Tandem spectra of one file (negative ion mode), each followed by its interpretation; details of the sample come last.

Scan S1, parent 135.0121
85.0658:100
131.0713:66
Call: Tentative composition C4H7O3S-. Much of the strong signal is not assigned to this ion.

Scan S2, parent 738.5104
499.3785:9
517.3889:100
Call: Tentative formulas, best first: C48H68NO5-, score 0.50; C41H73NO8P-, score 0.15.

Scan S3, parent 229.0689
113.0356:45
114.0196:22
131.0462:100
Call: Tentative formulas, best first: C6H9N6O4-, score 0.66. Top candidate: [M-H]- of C6H10N6O4. Assuming C6H9N6O4-: fragments: 131.0462 C4H7N2O3-, 113.0356 C4H5N2O2-.

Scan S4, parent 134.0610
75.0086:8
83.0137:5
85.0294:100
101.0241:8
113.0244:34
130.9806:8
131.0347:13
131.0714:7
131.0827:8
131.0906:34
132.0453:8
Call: Tentative composition C8H8NO-. Much of the strong signal is not assigned to this ion.

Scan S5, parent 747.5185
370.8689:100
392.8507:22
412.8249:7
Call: Tentative composition C40H76O10P-. Much of the strong signal is not assigned to this ion.

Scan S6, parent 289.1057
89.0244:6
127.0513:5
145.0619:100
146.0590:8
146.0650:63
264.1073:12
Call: By mass alone: 145.0619 C5H9N2O3-, 89.0244 C3H5O3-.

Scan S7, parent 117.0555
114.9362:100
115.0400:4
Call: Ion formula C5H9O3-; adduct and structure open. Much of the strong signal is not assigned to this ion.

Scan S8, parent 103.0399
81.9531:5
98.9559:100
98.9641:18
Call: Tentative composition C4H7O3-. Much of the strong signal is not assigned to this ion.

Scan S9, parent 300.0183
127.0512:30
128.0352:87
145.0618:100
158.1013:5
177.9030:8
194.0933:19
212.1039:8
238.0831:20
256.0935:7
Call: By mass alone: 128.0352 C5H6NO3-.

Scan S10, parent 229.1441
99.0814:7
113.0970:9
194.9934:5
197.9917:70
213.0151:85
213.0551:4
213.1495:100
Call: Tentative composition C12H21O4-. Much of the strong signal is not assigned to this ion.

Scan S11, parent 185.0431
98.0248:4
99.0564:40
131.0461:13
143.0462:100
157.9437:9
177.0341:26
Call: By mass alone: 143.0462 C5H7N2O3-.

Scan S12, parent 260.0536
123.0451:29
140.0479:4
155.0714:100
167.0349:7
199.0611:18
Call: Tentative formulas, best first: C6H15NO8P-, score 0.52.

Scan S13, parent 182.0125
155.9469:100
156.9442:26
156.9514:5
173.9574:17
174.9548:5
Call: Reads as inorganic or metal-containing ion. (p = 0.65).

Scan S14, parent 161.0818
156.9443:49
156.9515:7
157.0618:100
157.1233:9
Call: Ion formula C7H13O4-; adduct and structure open. Much of the strong signal is not assigned to this ion.

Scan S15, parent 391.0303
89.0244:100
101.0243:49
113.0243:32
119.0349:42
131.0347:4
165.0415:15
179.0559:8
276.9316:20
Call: By mass alone: 113.0243 C5H5O3-, 101.0243 C4H5O3-, 89.0244 C3H5O3-. Possible markers: 113.0243 (hexuronic acid or hexose fragment), 89.0244 (lactate).

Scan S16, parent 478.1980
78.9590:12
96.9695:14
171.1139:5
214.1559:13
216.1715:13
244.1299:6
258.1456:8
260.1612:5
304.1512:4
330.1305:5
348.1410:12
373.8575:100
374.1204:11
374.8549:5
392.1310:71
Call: Tentative composition C26H28N3O6-. Much of the strong signal is not assigned to this ion.
